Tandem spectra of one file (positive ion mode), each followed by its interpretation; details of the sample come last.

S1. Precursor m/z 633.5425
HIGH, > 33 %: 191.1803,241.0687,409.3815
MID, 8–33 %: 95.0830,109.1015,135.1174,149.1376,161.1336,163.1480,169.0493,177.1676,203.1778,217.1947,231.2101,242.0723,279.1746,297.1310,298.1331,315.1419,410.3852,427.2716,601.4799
Tentative composition C35H73N2O7+. This ion alone may not settle the call. Elutes at 16.5 min.

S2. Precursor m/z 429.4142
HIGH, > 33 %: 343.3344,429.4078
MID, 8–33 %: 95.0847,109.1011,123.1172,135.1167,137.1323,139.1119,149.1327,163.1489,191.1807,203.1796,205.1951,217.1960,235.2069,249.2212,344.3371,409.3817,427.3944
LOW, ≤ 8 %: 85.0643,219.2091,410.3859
Tentative composition C30H53O+. This ion alone may not settle the call. Estimated probability 0.74. Elutes at 16.7 min.

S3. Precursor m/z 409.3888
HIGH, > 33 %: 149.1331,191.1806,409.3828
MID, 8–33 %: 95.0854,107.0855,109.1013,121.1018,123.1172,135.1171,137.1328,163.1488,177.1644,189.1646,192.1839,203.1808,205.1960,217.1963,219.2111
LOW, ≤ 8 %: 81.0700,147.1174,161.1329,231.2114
Low-mass fragments fit 163.1488 C12H19+, 149.1331 C11H17+, 137.1328 C10H17+, 135.1171 C10H15+, 123.1172 C9H15+. No formula scored well. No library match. Elutes at 16.7 min.

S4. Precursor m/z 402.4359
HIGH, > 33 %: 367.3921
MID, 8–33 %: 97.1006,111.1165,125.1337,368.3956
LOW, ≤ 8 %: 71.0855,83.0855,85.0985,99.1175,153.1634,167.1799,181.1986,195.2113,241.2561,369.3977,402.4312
Low-mass fragments fit 125.1337 C9H17+, 111.1165 C8H15+, 97.1006 C7H13+, 83.0855 C6H11+. No formula scored well. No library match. Elutes at 16.5 min.

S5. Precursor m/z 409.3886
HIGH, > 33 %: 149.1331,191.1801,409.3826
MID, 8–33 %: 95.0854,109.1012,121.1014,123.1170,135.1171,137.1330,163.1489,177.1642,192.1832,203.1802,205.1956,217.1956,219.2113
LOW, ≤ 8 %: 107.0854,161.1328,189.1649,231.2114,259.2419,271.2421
Low-mass fragments fit 163.1489 C12H19+, 149.1331 C11H17+, 137.1330 C10H17+, 135.1171 C10H15+, 121.1014 C9H13+. No formula scored well. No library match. Elutes at 16.6 min.

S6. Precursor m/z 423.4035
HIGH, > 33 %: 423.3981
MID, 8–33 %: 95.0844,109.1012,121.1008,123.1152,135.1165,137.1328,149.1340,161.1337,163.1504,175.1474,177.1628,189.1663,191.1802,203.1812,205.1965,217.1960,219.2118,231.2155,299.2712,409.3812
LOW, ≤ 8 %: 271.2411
Fragments: 203.1812 C15H23+, 191.1802 C14H23+, 149.1340 C11H17+. Tentative composition C31H51+. Estimated probability 0.81. Elutes at 16.5 min.

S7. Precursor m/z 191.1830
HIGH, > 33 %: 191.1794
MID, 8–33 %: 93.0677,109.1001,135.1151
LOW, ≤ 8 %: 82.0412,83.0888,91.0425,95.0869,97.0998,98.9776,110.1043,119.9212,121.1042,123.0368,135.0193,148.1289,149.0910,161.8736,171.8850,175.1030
Low-mass fragments fit 95.0869 C7H11+. No formula scored well. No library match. Elutes at 16.6 min.

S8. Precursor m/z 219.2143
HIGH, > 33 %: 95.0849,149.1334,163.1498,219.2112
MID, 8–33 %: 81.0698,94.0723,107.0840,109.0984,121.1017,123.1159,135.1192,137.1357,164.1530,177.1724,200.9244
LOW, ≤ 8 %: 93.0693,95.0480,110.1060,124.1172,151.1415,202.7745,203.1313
Mass differences fit C4H8 to 163.1498. No formula scored well. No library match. Elutes at 16.7 min.

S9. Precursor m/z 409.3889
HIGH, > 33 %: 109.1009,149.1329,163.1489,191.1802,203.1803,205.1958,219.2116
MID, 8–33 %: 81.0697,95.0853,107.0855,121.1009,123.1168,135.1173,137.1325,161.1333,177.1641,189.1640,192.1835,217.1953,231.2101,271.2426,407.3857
Low-mass fragments fit 163.1489 C12H19+, 149.1329 C11H17+, 135.1173 C10H15+. No formula scored well. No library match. Elutes at 16.6 min.

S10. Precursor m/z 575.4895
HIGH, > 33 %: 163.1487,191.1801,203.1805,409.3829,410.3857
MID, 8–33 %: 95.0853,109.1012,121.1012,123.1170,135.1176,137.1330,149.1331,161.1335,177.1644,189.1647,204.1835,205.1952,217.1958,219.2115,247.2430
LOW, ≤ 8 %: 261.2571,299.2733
Ion C40H63O2+, likely [M+H]+ of C40H62O2; structure open. Estimated probability 0.82. Elutes at 16.6 min.

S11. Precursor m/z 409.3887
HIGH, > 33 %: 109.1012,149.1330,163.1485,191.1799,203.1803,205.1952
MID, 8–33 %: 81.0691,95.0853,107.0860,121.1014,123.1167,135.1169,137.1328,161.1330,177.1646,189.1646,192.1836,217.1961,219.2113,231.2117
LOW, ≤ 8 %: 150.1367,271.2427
Low-mass fragments fit 163.1485 C12H19+, 149.1330 C11H17+, 137.1328 C10H17+, 121.1014 C9H13+, 107.0860 C8H11+. No formula scored well. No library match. Elutes at 16.6 min.

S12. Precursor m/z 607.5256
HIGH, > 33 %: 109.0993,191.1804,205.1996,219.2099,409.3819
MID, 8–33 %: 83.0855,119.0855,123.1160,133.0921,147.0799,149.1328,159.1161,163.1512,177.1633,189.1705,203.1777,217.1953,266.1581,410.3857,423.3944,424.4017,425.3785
Low-mass fragments fit 149.1328 C11H17+, 83.0855 C6H11+. No formula scored well. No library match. Elutes at 16.6 min.

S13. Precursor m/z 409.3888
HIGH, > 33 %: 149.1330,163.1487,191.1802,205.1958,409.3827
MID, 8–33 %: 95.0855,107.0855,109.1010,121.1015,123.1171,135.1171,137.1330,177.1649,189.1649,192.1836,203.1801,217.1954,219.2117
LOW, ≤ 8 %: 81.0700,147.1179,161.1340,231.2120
Low-mass fragments fit 163.1487 C12H19+, 149.1330 C11H17+, 137.1330 C10H17+, 135.1171 C10H15+, 123.1171 C9H15+. No formula scored well. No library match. Elutes at 16.7 min.

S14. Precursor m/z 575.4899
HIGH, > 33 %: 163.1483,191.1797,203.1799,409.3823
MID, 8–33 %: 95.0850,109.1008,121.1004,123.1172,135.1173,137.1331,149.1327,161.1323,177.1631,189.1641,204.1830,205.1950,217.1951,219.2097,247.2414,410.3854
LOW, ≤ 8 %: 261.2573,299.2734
Fragment formulas: 409.3823 C30H49+, 203.1799 C15H23+, 191.1797 C14H23+, 163.1483 C12H19+. Ion C40H63O2+, likely [M+H]+ of C40H62O2; structure open. Estimated probability 0.82. Elutes at 16.7 min.

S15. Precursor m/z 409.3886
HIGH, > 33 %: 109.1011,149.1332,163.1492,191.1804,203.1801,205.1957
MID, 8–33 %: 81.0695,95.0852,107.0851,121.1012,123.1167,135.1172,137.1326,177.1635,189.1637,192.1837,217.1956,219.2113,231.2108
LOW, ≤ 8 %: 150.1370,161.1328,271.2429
Low-mass fragments fit 163.1492 C12H19+, 149.1332 C11H17+, 135.1172 C10H15+. No formula scored well. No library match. Elutes at 16.6 min.

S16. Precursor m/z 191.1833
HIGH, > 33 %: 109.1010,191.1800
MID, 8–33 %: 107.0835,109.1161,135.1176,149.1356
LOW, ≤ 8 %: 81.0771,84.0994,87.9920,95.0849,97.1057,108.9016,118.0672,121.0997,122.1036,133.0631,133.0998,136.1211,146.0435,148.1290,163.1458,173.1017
Mass differences fit C3H6 to 149.1356. No formula scored well. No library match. Elutes at 16.6 min.

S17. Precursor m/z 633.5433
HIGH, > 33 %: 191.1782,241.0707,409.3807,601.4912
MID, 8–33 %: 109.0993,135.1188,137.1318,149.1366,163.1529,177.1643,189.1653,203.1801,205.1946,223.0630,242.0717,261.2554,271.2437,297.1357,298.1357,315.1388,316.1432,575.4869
Tentative composition C35H73N2O7+. This ion alone may not settle the call. Elutes at 16.5 min.

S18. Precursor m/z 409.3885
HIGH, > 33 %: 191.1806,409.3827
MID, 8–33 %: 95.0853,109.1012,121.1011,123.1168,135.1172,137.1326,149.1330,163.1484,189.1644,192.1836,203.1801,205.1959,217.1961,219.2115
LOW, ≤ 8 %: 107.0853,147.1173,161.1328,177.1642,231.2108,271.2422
Low-mass fragments fit 163.1484 C12H19+, 149.1330 C11H17+, 135.1172 C10H15+. No formula scored well. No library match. Elutes at 16.6 min.

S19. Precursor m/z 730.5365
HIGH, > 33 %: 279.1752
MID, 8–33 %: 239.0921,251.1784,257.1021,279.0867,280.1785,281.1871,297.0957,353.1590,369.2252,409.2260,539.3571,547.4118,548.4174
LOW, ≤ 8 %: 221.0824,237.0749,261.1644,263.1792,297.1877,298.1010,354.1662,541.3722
Ranked ion formulas (unconfirmed): C40H77NO8P+, score 0.29. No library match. Elutes at 16.5 min.

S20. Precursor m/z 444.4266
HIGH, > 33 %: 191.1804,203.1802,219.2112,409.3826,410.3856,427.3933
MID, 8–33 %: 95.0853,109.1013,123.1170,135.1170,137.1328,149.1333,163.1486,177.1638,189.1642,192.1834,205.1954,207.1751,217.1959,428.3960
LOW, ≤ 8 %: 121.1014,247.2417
Low-mass fragments fit 163.1486 C12H19+, 149.1333 C11H17+, 137.1328 C10H17+, 135.1170 C10H15+, 121.1014 C9H13+. No formula scored well. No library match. Elutes at 16.7 min.

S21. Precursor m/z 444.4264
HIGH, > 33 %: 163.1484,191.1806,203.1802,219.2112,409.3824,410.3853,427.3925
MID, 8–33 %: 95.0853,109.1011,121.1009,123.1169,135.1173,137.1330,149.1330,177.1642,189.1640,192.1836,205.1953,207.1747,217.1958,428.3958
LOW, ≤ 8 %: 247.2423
Low-mass fragments fit 163.1484 C12H19+, 149.1330 C11H17+, 137.1330 C10H17+, 135.1173 C10H15+. No formula scored well. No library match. Elutes at 16.7 min.

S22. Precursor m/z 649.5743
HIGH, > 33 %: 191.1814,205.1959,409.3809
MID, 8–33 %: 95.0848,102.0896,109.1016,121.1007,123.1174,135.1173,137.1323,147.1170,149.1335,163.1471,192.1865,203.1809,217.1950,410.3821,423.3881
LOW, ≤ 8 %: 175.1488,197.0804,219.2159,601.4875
Low-mass fragments fit 149.1335 C11H17+, 147.1170 C11H15+, 135.1173 C10H15+, 123.1174 C9H15+, 109.1016 C8H13+. No formula scored well. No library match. Elutes at 16.7 min.

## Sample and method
Source given for the study: eudicotyledons
Mass spectrometer: Maxis II q-TOF
Preparation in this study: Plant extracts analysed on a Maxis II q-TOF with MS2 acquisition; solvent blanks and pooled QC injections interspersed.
Material: stem
Title: Various plant parts
Repository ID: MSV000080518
